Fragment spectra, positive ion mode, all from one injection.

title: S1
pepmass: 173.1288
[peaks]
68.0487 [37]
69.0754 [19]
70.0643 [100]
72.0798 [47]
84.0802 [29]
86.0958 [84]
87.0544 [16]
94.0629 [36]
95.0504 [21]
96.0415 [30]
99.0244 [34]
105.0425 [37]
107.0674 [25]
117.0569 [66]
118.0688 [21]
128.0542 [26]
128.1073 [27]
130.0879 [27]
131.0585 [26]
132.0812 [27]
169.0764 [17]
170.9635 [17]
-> Ion formula probably C8H17N2O2+. Possibly formed in the source. RT 3.4 min.

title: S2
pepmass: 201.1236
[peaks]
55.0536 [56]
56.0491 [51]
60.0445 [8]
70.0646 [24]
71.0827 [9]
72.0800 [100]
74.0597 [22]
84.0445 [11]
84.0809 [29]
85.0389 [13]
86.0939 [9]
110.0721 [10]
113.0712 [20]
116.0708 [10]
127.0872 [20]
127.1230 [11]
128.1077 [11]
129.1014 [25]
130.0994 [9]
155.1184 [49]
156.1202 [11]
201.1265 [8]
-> Ion C9H17N2O3+, likely [M+H]+ of C9H16N2O3; structure open. Likely class: Carboxylic acids and derivatives. Confidence 0.87. RT 3.5 min.
Ranked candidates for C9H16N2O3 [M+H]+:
3-[(1R)-1-hydroxyethyl]-6-propan-2-ylpiperazine-2,5-dione, CC(C)C1NC(=O)C(C(C)O)NC1=O (15%)
other (85%)
Peak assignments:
m/z 155.1184 C8H15N2O+
m/z 128.1077 C7H14NO+
m/z 127.1230 C7H15N2+
m/z 127.0872 C6H11N2O+
m/z 116.0708 C5H10NO2+
m/z 113.0712 C5H9N2O+
m/z 85.0389 C3H5N2O+
m/z 84.0809 C5H10N+
m/z 84.0445 C4H6NO+
m/z 74.0597 C3H8NO+
m/z 72.0800 C4H10N+
m/z 70.0646 C4H8N+
m/z 60.0445 C2H6NO+
m/z 56.0491 C3H6N+
m/z 55.0536 C4H7+

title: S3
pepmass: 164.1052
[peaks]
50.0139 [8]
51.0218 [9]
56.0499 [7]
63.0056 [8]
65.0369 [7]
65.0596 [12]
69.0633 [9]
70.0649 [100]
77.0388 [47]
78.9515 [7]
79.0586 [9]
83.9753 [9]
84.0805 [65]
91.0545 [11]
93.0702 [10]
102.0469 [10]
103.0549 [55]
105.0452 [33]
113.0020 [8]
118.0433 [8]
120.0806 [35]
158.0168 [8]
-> Fragments with one fitting formula: 120.0806 C8H10N+, 105.0452 C6H5N2+, 84.0805 C5H10N+, 70.0649 C4H8N+, 56.0499 C3H6N+. No confident formula. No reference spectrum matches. RT 3.5 min.

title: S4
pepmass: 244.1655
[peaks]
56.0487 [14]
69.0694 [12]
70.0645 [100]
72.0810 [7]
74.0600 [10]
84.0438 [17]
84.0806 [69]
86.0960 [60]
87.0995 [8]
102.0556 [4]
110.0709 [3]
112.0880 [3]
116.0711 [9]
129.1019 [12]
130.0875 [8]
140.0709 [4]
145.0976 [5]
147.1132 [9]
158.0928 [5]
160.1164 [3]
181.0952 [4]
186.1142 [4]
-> Ion C11H22N3O3+, likely [M+H]+ of C11H21N3O3; structure open. Likely class: Carboxylic acids and derivatives. Confidence 0.87. RT 3.5 min.
Peak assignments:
m/z 158.0928 C6H12N3O2+
m/z 147.1132 C6H15N2O2+
m/z 145.0976 C6H13N2O2+
m/z 129.1019 C6H13N2O+
m/z 116.0711 C5H10NO2+
m/z 102.0556 C4H8NO2+
m/z 86.0960 C5H12N+
m/z 84.0806 C5H10N+
m/z 84.0438 C4H6NO+
m/z 74.0600 C3H8NO+
m/z 72.0810 C4H10N+
m/z 70.0645 C4H8N+
m/z 69.0694 C5H9+
m/z 56.0487 C3H6N+

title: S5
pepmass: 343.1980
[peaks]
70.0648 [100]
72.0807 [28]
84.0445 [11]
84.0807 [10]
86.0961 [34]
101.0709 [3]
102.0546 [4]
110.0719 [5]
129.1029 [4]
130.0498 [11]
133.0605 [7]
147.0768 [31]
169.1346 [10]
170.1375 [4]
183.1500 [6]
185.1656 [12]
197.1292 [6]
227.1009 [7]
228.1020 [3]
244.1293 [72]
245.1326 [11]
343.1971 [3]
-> Tentatively Val-Pro-Gln, CC(C)C(N)C(=O)N1CCCC1C(=O)NC(CCC(N)=O)C(=O)O or a related isomer (C15H26N4O5, [M+H]+). Likely class: Carboxylic acids and derivatives. Confidence 0.58. RT 3.5 min.
Ranked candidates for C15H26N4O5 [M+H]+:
Val-Pro-Gln, CC(C)C(N)C(=O)N1CCCC1C(=O)NC(CCC(N)=O)C(=O)O (58%)
other (42%)
Peak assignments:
m/z 343.1971 precursor
m/z 244.1293 C10H18N3O4+
m/z 197.1292 C10H17N2O2+
m/z 185.1656 C10H21N2O+
m/z 183.1500 C10H19N2O+
m/z 169.1346 C9H17N2O+
m/z 147.0768 C5H11N2O3+
m/z 133.0605 C4H9N2O3+
m/z 130.0498 C5H8NO3+
m/z 129.1029 C6H13N2O+
m/z 110.0719 C5H8N3+
m/z 86.0961 C5H12N+
m/z 84.0807 C5H10N+
m/z 84.0445 C4H6NO+
m/z 72.0807 C4H10N+
m/z 70.0648 C4H8N+

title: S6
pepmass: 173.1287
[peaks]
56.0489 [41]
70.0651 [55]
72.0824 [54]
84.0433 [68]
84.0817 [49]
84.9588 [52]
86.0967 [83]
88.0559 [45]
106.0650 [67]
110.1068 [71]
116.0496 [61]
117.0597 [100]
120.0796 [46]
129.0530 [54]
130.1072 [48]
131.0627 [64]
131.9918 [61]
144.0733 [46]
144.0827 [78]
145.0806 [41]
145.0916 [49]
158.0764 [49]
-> Ion formula probably C8H17N2O2+. Possibly formed in the source. RT 3.5 min.

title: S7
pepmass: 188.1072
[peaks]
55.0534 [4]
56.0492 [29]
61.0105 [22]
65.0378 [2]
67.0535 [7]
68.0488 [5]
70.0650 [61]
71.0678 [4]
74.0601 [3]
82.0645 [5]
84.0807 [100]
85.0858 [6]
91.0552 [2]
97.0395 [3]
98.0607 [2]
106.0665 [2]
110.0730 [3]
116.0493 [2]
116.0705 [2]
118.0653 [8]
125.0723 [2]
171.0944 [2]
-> Ion formula probably C12H14NO+. The call may need more than this one scan. Confidence 0.66. RT 3.5 min.
Peak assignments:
m/z 118.0653 C8H8N+
m/z 84.0807 C5H10N+
m/z 82.0645 C5H8N+
m/z 70.0650 C4H8N+
m/z 68.0488 C4H6N+
m/z 67.0535 C5H7+
m/z 56.0492 C3H6N+

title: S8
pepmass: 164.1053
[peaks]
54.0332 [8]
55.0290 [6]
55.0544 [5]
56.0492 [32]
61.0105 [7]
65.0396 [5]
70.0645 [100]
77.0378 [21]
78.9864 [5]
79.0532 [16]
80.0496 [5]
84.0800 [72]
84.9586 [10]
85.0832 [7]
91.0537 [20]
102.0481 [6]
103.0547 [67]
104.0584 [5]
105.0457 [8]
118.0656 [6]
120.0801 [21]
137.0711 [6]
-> Fragments with one fitting formula: 118.0656 C8H8N+, 56.0492 C3H6N+, 55.0544 C4H7+. No confident formula. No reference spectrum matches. RT 3.5 min.

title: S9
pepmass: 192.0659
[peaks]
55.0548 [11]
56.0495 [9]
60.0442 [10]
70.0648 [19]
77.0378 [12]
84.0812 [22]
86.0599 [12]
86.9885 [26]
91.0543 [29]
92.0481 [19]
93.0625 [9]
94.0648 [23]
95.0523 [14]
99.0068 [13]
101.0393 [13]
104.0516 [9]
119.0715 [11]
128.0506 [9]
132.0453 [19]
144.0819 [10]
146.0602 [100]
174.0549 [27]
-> Ion C10H10NO3+, likely [M+H]+ of C10H9NO3; structure open. Confidence 0.87. RT 3.5 min.
Ranked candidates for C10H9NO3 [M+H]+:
(2-oxo-2,3-dihydro-1H-indol-3-yl)acetic acid, O=C(O)CC1C(O)=Nc2ccccc21 (12%)
other (88%)
Peak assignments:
m/z 174.0549 C10H8NO2+
m/z 146.0602 C9H8NO+
m/z 132.0453 C8H6NO+
m/z 128.0506 C9H6N+
m/z 101.0393 C8H5+
m/z 94.0648 C6H8N+
m/z 91.0543 C7H7+
m/z 77.0378 C6H5+
m/z 60.0442 C2H6NO+
m/z 56.0495 C3H6N+
m/z 55.0548 C4H7+

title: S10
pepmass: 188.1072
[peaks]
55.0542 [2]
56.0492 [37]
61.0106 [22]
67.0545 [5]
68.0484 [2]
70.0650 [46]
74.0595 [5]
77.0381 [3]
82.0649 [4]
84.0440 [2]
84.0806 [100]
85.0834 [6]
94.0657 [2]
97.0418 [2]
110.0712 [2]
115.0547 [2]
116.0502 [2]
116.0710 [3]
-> Formula candidates: C12H14NO+, score 0.87. Assuming C12H14NO+: main product ions: 84.0806 C5H10N+, 82.0649 C5H8N+, 74.0595 C3H8NO+, 70.0650 C4H8N+, 67.0545 C5H7+, 56.0492 C3H6N+. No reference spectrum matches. RT 3.5 min.

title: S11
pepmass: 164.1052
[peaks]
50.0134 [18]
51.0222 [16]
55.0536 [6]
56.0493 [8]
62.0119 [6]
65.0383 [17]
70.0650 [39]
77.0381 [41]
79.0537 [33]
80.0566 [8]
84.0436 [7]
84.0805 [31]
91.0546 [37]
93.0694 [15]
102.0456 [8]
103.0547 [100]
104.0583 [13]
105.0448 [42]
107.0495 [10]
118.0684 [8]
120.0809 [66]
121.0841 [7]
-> Ion C10H14NO+, likely [M+H]+ of C10H13NO; structure open. Confidence 0.77. RT 3.5 min.
Peak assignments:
m/z 120.0809 C8H10N+
m/z 103.0547 C8H7+
m/z 93.0694 C7H9+
m/z 91.0546 C7H7+
m/z 84.0805 C5H10N+
m/z 84.0436 C4H6NO+
m/z 79.0537 C6H7+
m/z 77.0381 C6H5+
m/z 70.0650 C4H8N+
m/z 65.0383 C5H5+
m/z 56.0493 C3H6N+
m/z 55.0536 C4H7+
m/z 51.0222 C4H3+

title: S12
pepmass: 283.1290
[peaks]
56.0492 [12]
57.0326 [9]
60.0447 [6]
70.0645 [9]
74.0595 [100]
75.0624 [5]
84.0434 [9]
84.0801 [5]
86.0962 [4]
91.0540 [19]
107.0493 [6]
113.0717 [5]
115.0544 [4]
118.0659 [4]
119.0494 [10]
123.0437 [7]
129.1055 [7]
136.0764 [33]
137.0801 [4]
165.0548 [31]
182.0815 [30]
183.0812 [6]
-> [M+H]+ of C13H18N2O5; probably Thr-Tyr, CC(O)C(N)C(=O)NC(Cc1ccc(O)cc1)C(=O)O or a near isomer. Likely class: Carboxylic acids and derivatives. Confidence 0.73. RT 3.5 min.
Ranked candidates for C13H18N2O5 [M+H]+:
Thr-Tyr, CC(O)C(N)C(=O)NC(Cc1ccc(O)cc1)C(=O)O (73%)
other (27%)
Peak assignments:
m/z 182.0815 C9H12NO3+
m/z 165.0548 C9H9O3+
m/z 136.0764 C8H10NO+
m/z 123.0437 C7H7O2+
m/z 119.0494 C8H7O+
m/z 118.0659 C8H8N+
m/z 115.0544 C9H7+
m/z 113.0717 C5H9N2O+
m/z 107.0493 C7H7O+
m/z 91.0540 C7H7+
m/z 84.0801 C5H10N+
m/z 74.0595 C3H8NO+
m/z 70.0645 C4H8N+
m/z 60.0447 C2H6NO+
m/z 57.0326 C3H5O+
m/z 56.0492 C3H6N+

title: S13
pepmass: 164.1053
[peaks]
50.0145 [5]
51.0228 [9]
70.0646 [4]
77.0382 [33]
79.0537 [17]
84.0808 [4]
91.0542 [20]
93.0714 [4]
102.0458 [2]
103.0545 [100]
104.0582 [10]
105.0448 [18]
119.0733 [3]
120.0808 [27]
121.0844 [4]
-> Ion C10H14NO+, likely [M+H]+ of C10H13NO; structure open. Confidence 0.78. RT 3.5 min.
Peak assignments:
m/z 120.0808 C8H10N+
m/z 103.0545 C8H7+
m/z 91.0542 C7H7+
m/z 79.0537 C6H7+
m/z 77.0382 C6H5+
m/z 51.0228 C4H3+

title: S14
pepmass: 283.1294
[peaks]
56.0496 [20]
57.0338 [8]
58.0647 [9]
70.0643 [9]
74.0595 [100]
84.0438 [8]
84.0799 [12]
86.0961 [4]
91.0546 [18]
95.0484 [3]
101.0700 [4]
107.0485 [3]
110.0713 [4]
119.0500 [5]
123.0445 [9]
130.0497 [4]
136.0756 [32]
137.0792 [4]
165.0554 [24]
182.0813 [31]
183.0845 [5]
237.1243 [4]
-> [M+H]+ of C13H18N2O5; probably Thr-Tyr, CC(O)C(N)C(=O)NC(Cc1ccc(O)cc1)C(=O)O or a near isomer. Likely class: Carboxylic acids and derivatives. Confidence 0.74. RT 3.5 min.
Ranked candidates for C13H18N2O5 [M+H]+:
Thr-Tyr, CC(O)C(N)C(=O)NC(Cc1ccc(O)cc1)C(=O)O (74%)
other (26%)
Peak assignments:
m/z 237.1243 C12H17N2O3+
m/z 182.0813 C9H12NO3+
m/z 165.0554 C9H9O3+
m/z 136.0756 C8H10NO+
m/z 130.0497 C5H8NO3+
m/z 123.0445 C7H7O2+
m/z 119.0500 C8H7O+
m/z 91.0546 C7H7+
m/z 84.0799 C5H10N+
m/z 84.0438 C4H6NO+
m/z 74.0595 C3H8NO+
m/z 70.0643 C4H8N+
m/z 58.0647 C3H8N+
m/z 57.0338 C3H5O+
m/z 56.0496 C3H6N+

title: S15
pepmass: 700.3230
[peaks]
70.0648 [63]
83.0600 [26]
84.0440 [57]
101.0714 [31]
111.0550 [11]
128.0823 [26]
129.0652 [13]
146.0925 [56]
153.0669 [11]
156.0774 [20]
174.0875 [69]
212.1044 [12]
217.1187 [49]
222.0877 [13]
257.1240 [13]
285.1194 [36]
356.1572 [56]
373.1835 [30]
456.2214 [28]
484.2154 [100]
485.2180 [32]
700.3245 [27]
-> Fragments with one fitting formula: 174.0875 C6H12N3O3+, 146.0925 C5H12N3O2+, 128.0823 C5H10N3O+, 111.0550 C5H7N2O+, 101.0714 C4H9N2O+, 84.0440 C4H6NO+, 83.0600 C4H7N2+, 70.0648 C4H8N+. No confident formula. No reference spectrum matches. RT 3.5 min.

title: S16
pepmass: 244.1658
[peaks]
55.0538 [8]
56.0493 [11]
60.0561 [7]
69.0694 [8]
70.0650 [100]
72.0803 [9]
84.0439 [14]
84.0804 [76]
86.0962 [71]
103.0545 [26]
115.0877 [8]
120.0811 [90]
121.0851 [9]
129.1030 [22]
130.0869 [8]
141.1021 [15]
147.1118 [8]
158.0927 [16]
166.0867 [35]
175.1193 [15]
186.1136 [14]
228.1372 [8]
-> Ion C11H22N3O3+, likely [M+H]+ of C11H21N3O3; structure open. Likely class: Carboxylic acids and derivatives. Confidence 0.77. RT 3.5 min.
Peak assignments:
m/z 186.1136 C9H16NO3+
m/z 166.0867 C9H12NO2+
m/z 158.0927 C6H12N3O2+
m/z 141.1021 C7H13N2O+
m/z 130.0869 C6H12NO2+
m/z 129.1030 C6H13N2O+
m/z 120.0811 C8H10N+
m/z 115.0877 C5H11N2O+
m/z 103.0545 C8H7+
m/z 86.0962 C5H12N+
m/z 84.0804 C5H10N+
m/z 84.0439 C4H6NO+
m/z 72.0803 C4H10N+
m/z 70.0650 C4H8N+
m/z 69.0694 C5H9+
m/z 56.0493 C3H6N+
m/z 55.0538 C4H7+

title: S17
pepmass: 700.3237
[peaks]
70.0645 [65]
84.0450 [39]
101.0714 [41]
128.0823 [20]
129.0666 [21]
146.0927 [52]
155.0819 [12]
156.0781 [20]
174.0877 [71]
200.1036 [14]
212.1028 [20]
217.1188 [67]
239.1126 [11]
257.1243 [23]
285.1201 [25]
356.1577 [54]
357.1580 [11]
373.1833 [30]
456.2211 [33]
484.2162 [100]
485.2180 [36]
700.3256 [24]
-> Fragments with one fitting formula: 174.0877 C6H12N3O3+, 155.0819 C7H11N2O2+, 146.0927 C5H12N3O2+, 129.0666 C5H9N2O2+, 128.0823 C5H10N3O+, 101.0714 C4H9N2O+, 84.0450 C4H6NO+. No confident formula. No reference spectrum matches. RT 3.5 min.

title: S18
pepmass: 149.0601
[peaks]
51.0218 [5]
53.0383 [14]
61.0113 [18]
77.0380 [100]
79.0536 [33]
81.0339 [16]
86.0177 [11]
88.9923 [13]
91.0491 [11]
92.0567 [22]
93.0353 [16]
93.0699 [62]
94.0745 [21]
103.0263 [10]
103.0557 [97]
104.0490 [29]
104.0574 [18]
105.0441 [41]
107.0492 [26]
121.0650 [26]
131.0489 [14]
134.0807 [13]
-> Ion C9H9O2+, likely [M+H]+ of C9H8O2; structure open. RT 3.5 min.

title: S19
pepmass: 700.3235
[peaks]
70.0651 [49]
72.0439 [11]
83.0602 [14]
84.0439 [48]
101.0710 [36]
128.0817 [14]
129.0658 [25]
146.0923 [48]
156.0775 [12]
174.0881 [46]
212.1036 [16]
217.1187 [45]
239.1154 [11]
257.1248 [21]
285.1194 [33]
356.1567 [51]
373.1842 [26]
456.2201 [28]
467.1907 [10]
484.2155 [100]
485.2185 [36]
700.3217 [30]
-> Fragments with one fitting formula: 146.0923 C5H12N3O2+, 129.0658 C5H9N2O2+, 128.0817 C5H10N3O+, 101.0710 C4H9N2O+, 84.0439 C4H6NO+, 83.0602 C4H7N2+, 72.0439 C3H6NO+, 70.0651 C4H8N+. No confident formula. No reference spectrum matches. RT 3.5 min.

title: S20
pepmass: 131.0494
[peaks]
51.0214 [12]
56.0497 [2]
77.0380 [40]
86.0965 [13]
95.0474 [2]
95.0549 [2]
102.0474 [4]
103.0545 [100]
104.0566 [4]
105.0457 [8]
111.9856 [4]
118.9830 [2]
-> Losses from the precursor: CO to 103.0545. Fragments with one fitting formula: 103.0545 C8H7+. No confident formula. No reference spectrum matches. RT 3.6 min.

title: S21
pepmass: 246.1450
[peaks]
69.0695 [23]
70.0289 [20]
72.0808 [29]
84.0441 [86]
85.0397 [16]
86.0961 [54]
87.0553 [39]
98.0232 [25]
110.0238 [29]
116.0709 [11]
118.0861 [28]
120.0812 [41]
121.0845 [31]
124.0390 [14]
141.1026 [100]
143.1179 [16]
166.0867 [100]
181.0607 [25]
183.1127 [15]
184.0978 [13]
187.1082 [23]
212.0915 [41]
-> Tentatively Asn-Leu, CC(C)CC(NC(=O)C(N)CC(N)=O)C(=O)O or a related isomer (C10H19N3O4, [M+H]+). Likely class: Carboxylic acids and derivatives. Confidence 0.53. RT 3.6 min.
Ranked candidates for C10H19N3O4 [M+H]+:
Asn-Leu, CC(C)CC(NC(=O)C(N)CC(N)=O)C(=O)O (53%)
other (47%)
Peak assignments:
m/z 187.1082 C8H15N2O3+
m/z 184.0978 C9H14NO3+
m/z 183.1127 C9H15N2O2+
m/z 166.0867 C9H12NO2+
m/z 143.1179 C7H15N2O+
m/z 141.1026 C7H13N2O+
m/z 124.0390 C6H6NO2+
m/z 120.0812 C8H10N+
m/z 118.0861 C5H12NO2+
m/z 116.0709 C5H10NO2+
m/z 110.0238 C5H4NO2+
m/z 98.0232 C4H4NO2+
m/z 87.0553 C3H7N2O+
m/z 86.0961 C5H12N+
m/z 85.0397 C3H5N2O+
m/z 84.0441 C4H6NO+
m/z 72.0808 C4H10N+
m/z 70.0289 C3H4NO+
m/z 69.0695 C5H9+

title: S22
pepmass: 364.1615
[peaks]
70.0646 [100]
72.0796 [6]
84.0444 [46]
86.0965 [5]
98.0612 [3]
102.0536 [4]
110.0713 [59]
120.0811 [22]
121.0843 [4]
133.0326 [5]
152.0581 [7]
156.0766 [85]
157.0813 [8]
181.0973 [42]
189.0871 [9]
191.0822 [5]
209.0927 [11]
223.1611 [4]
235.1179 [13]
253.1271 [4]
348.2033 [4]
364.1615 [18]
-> Ion C16H22N5O5+, likely [M+H]+ of C16H21N5O5; structure open. Likely class: Polypeptides. Confidence 0.88. RT 3.6 min.
Ranked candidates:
O=C1CCC(C(=O)N2CCCC2C(=O)NC(Cc2cnc[nH]2)C(=O)O)N1 as [M+H]+ (in silico) (17%)
NC(CCC(=O)O)C(=O)N1CCCC1C(=O)NC(Cc1cnc[nH]1)C(=O)O as [M+H-H2O]+ (8%)
O=C1CCC(C(=O)NC(CC2C=NC=N2)C(=O)N2CCCC2C(=O)O)N1 as [M+H]+ (3%)
other (72%)
Peak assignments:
m/z 364.1615 precursor
m/z 209.0927 C10H13N2O3+
m/z 191.0822 C10H11N2O2+
m/z 189.0871 C7H13N2O4+
m/z 181.0973 C9H13N2O2+
m/z 156.0766 C6H10N3O2+
m/z 120.0811 C8H10N+
m/z 110.0713 C5H8N3+
m/z 86.0965 C5H12N+
m/z 84.0444 C4H6NO+
m/z 70.0646 C4H8N+

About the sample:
Organism: Pseudomonas aeruginosa
Acquired on: timsTOF Pro
Extract: methanol
Method: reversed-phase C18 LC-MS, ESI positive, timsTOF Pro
Medium: LB medium
Material: bacterial cell pellet
Strain: isolate ESP027
Time: grown to OD600 about 2
Title: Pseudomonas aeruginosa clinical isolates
Keywords: Pseudomonas aeruginosa
